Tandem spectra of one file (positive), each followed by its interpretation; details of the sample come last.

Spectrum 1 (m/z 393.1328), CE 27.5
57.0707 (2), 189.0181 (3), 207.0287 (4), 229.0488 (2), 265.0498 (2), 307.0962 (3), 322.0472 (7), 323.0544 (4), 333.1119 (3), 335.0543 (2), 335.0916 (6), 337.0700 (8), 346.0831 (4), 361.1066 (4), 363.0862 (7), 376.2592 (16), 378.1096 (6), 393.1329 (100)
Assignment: Ion formula C23H21O6+; adduct and structure open. (p = 0.98).
Peak assignments: 393.1329 C23H21O6+ (precursor) | 378.1096 C22H18O6+• | 363.0862 C21H15O6+ loss of C2H6 | 361.1066 C22H17O5+ loss of CH4O | 346.0831 C21H14O5+• | 337.0700 C19H13O6+ loss of C4H8 | 335.0916 C20H15O5+ loss of C3H6O | 335.0543 C19H11O6+ loss of C4H10 | 333.1119 C21H17O4+ loss of C2H4O2 | 323.0544 C18H11O6+ loss of C5H10 | 322.0472 C18H10O6+• | 307.0962 C19H15O4+ loss of C4H6O2 | 265.0498 C16H9O4+ | 229.0488 C13H9O4+ | 207.0287 C10H7O5+ | 57.0707 C4H9+

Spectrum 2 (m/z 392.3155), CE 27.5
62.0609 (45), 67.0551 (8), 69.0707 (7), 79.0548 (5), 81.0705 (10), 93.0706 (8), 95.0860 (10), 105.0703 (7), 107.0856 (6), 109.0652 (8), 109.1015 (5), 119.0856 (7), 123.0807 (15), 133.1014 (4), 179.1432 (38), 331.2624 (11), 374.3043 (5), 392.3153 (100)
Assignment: C24H42NO3+; most likely C24H41NO3 as [M+H]+. No structure assigned. (p = 0.84).
Peak assignments: 392.3153 C24H42NO3+ (precursor) | 374.3043 C24H40NO2+ loss of H2O | 331.2624 C22H35O2+ loss of C2H7NO | 179.1432 C12H19O+ | 133.1014 C10H13+ | 123.0807 C8H11O+ | 119.0856 C9H11+ | 109.1015 C8H13+ | 109.0652 C7H9O+ | 107.0856 C8H11+ | 105.0703 C8H9+ | 95.0860 C7H11+ | 93.0706 C7H9+ | 81.0705 C6H9+ | 79.0548 C6H7+ | 69.0707 C5H9+ | 67.0551 C5H7+ | 62.0609 C2H8NO+
Candidates for C24H41NO3 [M+H]+, with the chance of each: CCCCCc1oc(C=CCCCCCCCCC(=O)NCCO)c(C)c1C (in silico) (20%) | none of these (80%)

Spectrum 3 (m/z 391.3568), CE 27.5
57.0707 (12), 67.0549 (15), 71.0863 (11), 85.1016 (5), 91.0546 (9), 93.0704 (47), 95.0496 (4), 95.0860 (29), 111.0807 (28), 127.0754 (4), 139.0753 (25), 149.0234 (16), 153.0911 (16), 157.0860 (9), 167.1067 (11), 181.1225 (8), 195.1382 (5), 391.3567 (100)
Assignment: Tentative composition C26H47O2+. (p = 0.80).
Peak assignments: 391.3567 C26H47O2+ (precursor) | 195.1382 C12H19O2+ | 181.1225 C11H17O2+ | 167.1067 C10H15O2+ | 153.0911 C9H13O2+ | 139.0753 C8H11O2+ | 127.0754 C7H11O2+ | 111.0807 C7H11O+ | 95.0860 C7H11+ | 95.0496 C6H7O+ | 93.0704 C7H9+ | 91.0546 C7H7+ | 85.1016 C6H13+ | 71.0863 C5H11+ | 67.0549 C5H7+ | 57.0707 C4H9+

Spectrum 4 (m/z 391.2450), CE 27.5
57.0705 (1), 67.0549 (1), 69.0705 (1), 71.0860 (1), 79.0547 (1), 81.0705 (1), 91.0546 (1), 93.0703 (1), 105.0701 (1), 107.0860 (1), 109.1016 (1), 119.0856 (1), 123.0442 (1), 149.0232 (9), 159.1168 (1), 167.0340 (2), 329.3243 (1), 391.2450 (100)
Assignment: Tentative composition C21H36NaO5+. (p = 0.79).
Peak assignments: 391.2450 C21H36NaO5+ (precursor) | 167.0340 C8H7O4+ | 159.1168 C12H15+ | 149.0232 C8H5O3+ | 123.0442 C7H7O2+ | 119.0856 C9H11+ | 109.1016 C8H13+ | 107.0860 C8H11+ | 105.0701 C8H9+ | 93.0703 C7H9+ | 91.0546 C7H7+ | 81.0705 C6H9+ | 79.0547 C6H7+ | 71.0860 C5H11+ | 69.0705 C5H9+ | 67.0549 C5H7+ | 57.0705 C4H9+

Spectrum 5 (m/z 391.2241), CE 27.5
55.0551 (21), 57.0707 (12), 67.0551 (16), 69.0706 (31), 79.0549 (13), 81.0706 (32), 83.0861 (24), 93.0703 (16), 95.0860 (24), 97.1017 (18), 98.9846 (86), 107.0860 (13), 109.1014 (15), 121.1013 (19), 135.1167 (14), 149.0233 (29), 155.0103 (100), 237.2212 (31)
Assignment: Tentative composition C19H36O6P+. (p = 0.56).
Peak assignments: 237.2212 C16H29O+ | 155.0103 C3H8O5P+ | 149.0233 C8H5O3+ | 135.1167 C10H15+ | 121.1013 C9H13+ | 109.1014 C8H13+ | 107.0860 C8H11+ | 98.9846 H4O4P+ | 97.1017 C7H13+ | 95.0860 C7H11+ | 93.0703 C7H9+ | 83.0861 C6H11+ | 81.0706 C6H9+ | 79.0549 C6H7+ | 69.0706 C5H9+ | 67.0551 C5H7+ | 57.0707 C4H9+ | 55.0551 C4H7+

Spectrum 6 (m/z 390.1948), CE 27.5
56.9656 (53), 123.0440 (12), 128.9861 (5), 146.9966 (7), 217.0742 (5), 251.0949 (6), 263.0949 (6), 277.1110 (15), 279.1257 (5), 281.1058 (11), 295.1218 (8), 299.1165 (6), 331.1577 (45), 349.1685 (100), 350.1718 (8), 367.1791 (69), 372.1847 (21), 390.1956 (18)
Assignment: Losses from the precursor: H2O to 372.1847. Fragments with one fitting formula: 123.0440 C7H7O2+. No confident formula. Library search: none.

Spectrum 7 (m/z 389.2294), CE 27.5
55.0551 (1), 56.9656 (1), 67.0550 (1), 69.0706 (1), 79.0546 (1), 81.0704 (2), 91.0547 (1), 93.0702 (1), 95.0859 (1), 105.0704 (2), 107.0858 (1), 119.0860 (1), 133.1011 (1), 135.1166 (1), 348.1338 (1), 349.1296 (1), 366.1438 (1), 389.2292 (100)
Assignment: Tentative composition C21H34NaO5+. (p = 0.86).
Peak assignments: 389.2292 C21H34NaO5+ (precursor) | 135.1166 C10H15+ | 133.1011 C10H13+ | 119.0860 C9H11+ | 107.0858 C8H11+ | 105.0704 C8H9+ | 95.0859 C7H11+ | 93.0702 C7H9+ | 91.0547 C7H7+ | 81.0704 C6H9+ | 79.0546 C6H7+ | 69.0706 C5H9+ | 67.0550 C5H7+ | 55.0551 C4H7+

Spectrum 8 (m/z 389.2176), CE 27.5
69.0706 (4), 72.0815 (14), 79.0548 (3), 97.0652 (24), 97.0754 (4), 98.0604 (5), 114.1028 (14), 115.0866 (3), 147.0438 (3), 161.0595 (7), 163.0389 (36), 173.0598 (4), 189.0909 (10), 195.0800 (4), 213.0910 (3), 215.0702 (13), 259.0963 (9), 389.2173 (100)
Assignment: Fragments with one fitting formula: 115.0866 C5H11N2O+, 114.1028 C5H12N3+, 98.0604 C5H8NO+, 97.0652 C6H9O+, 79.0548 C6H7+. No confident formula. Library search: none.

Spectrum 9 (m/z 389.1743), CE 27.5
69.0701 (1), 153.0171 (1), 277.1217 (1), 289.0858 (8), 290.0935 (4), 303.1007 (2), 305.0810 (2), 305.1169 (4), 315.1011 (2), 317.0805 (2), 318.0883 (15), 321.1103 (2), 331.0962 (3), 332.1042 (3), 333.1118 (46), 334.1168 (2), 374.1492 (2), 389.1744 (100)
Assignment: C25H25O4+; most likely C25H24O4 as [M+H]+. No structure assigned. (p = 0.76).
Peak assignments: 389.1744 C25H25O4+ (precursor) | 333.1118 C21H17O4+ loss of C4H8 | 331.0962 C21H15O4+ loss of C4H10 | 318.0883 C20H14O4+• | 317.0805 C20H13O4+ loss of C5H12 | 315.1011 C21H15O3+ loss of C4H10O | 305.1169 C20H17O3+ loss of C5H8O | 305.0810 C19H13O4+ loss of C6H12 | 303.1007 C20H15O3+ loss of C5H10O | 289.0858 C19H13O3+
Candidates for C25H24O4 [M+H]+, with the chance of each: CC(C)=CCc1cc(-c2cc(=O)c3cc4c(cc3o2)OC(C)(C)C=C4)ccc1O (12%) | Kanzonol E, CC(C)=CCc1cc2c(=O)cc(-c3ccc4c(c3)C=CC(C)(C)O4)oc2cc1O (4%) | C=C(C)C1=Cc2c(c(C)cc3oc4ccc(CC=C(C)C)c(O)c4c(=O)c23)OC1 (in silico) (3%) | none of these (81%)

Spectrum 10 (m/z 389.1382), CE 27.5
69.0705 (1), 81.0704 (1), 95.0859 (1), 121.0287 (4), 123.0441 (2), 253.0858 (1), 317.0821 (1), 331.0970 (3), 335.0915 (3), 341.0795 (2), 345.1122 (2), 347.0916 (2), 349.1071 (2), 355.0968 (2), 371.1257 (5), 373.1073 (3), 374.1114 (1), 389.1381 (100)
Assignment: Tentative composition C24H21O5+. (p = 0.85).
Peak assignments: 389.1381 C24H21O5+ (precursor) | 373.1073 C23H17O5+ loss of CH4 | 355.0968 C23H15O4+ loss of CH6O | 349.1071 C21H17O5+ loss of C3H4 | 347.0916 C21H15O5+ loss of C3H6 | 345.1122 C22H17O4+ loss of C2H4O | 335.0915 C20H15O5+ loss of C4H6 | 331.0970 C21H15O4+ loss of C3H6O | 317.0821 C20H13O4+ loss of C4H8O | 253.0858 C16H13O3+ | 123.0441 C7H7O2+ | 121.0287 C7H5O2+ | 95.0859 C7H11+ | 81.0704 C6H9+ | 69.0705 C5H9+

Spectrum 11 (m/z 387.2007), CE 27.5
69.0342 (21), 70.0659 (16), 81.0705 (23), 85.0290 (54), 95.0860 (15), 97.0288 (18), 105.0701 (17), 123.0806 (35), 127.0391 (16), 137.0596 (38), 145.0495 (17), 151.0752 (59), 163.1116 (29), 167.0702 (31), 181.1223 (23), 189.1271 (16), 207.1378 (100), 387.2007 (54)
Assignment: Losses from the precursor: C6H12O6 to 207.1378. Fragments with one fitting formula: 163.1116 C11H15O+, 127.0391 C6H7O3+, 123.0806 C8H11O+, 105.0701 C8H9+, 97.0288 C5H5O2+, 95.0860 C7H11+, 85.0290 C4H5O2+, 81.0705 C6H9+. No confident formula. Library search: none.

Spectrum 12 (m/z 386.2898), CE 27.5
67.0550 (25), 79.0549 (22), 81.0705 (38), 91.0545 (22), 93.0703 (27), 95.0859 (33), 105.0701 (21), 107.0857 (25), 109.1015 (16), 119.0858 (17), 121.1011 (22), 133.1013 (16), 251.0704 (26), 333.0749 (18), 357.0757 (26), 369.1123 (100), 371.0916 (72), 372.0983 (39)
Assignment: Tentative composition C21H40NO5+. (p = 0.86).
Peak assignments: 133.1013 C10H13+ | 121.1011 C9H13+ | 119.0858 C9H11+ | 109.1015 C8H13+ | 107.0857 C8H11+ | 105.0701 C8H9+ | 95.0859 C7H11+ | 93.0703 C7H9+ | 91.0545 C7H7+ | 81.0705 C6H9+ | 79.0549 C6H7+ | 67.0550 C5H7+
Candidates for C21H36O5 [M+NH4]+, with the chance of each: Carboprost, CCCCCC(C)(O)C=CC1C(O)CC(O)C1CC=CCCCC(=O)O (26%) | Beta-Cortol, CC12CCC(O)CC1CCC1C2C(O)CC2(C)C1CCC2(O)C(O)CO (3%) | none of these (71%)

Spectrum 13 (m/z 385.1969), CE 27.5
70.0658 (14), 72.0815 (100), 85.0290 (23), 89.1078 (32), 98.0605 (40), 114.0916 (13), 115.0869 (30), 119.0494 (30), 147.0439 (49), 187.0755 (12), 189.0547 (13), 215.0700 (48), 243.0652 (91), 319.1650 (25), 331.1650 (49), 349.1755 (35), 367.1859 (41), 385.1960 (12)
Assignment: Reads as calcium adduct ion (CaC12H33N4O7+). (p = 0.59).

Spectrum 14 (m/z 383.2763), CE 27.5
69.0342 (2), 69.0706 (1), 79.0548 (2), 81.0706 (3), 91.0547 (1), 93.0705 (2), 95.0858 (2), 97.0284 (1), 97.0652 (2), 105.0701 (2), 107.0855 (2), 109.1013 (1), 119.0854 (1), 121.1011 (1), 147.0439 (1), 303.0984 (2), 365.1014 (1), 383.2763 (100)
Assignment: Fragments with one fitting formula: 121.1011 C9H13+, 119.0854 C9H11+, 109.1013 C8H13+, 107.0855 C8H11+, 105.0701 C8H9+, 97.0652 C6H9O+, 97.0284 C5H5O2+, 95.0858 C7H11+, 93.0705 C7H9+, 91.0547 C7H7+, 79.0548 C6H7+. Commonly read as 91.0547 (benzyl or tropylium), though other structures fit. No confident formula. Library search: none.

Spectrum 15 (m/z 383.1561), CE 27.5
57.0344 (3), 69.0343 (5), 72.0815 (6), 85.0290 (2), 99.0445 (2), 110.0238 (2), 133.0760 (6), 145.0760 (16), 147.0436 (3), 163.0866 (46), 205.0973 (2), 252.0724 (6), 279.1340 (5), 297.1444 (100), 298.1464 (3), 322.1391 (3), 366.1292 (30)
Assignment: Losses from the precursor: NH3 to 366.1292. Formula candidates: C16H23N4O7+ (score 0.86, explains 79%); C22H21F2N2O2+ (score 0.09, explains 74%). Under C16H23N4O7+: fragment formulas: 366.1292 C16H20N3O7+, 297.1444 C14H21N2O5+, 279.1340 C14H19N2O4+, 163.0866 C9H11N2O+, 145.0760 C9H9N2+, 133.0760 C8H9N2+, 72.0815 C4H10N+, 69.0343 C4H5O+. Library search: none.

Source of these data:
Source given for the study: Ormosia hosiei
Instrument: Q Exactive
Title: Reference metabolome of Ormosia hosiei, several tissues, redundant spectra removed
